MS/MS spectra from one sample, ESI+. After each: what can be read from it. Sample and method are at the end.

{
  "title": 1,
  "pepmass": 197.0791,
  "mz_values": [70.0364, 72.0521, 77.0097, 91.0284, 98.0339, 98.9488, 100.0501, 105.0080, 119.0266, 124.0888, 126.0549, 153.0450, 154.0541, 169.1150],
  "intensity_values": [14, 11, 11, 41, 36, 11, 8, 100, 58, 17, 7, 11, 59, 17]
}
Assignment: By mass alone: 126.0549 C6H8NO2+, 100.0501 C3H6N3O+. Formula: undetermined. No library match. Eluted at 285 s.

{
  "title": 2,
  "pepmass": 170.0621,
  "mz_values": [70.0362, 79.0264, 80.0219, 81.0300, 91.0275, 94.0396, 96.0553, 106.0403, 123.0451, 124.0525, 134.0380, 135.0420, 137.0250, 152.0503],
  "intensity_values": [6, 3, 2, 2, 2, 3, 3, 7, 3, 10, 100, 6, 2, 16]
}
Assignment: Precursor loses H2O to 152.0503. Formula: undetermined. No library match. Eluted at 23 s.

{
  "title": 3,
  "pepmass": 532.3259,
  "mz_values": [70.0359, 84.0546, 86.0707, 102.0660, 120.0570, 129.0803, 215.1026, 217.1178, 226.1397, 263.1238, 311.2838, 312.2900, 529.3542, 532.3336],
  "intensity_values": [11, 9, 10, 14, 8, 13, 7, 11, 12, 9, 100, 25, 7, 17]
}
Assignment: By mass alone: 102.0660 C3H8N3O+, 86.0707 C3H8N3+. Formula: undetermined. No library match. Eluted at 334 s.

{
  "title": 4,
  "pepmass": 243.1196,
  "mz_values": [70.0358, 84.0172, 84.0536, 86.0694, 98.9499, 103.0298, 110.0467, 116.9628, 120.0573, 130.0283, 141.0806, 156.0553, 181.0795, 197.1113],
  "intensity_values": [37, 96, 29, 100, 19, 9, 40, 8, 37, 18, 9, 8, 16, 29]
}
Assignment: Formula: undetermined. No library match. Eluted at 131 s.

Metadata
Study organism: Skin microbe isolates
Instrument: impact HD
Study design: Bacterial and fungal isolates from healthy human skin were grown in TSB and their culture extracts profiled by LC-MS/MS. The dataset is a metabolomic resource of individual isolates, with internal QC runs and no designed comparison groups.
Medium: TSB
Setting: human skin isolate
Extract: SPE HLB, 100% MeOH elution
Material: culture extract of skin isolate
Study: Human Skin Microbiome Isolates
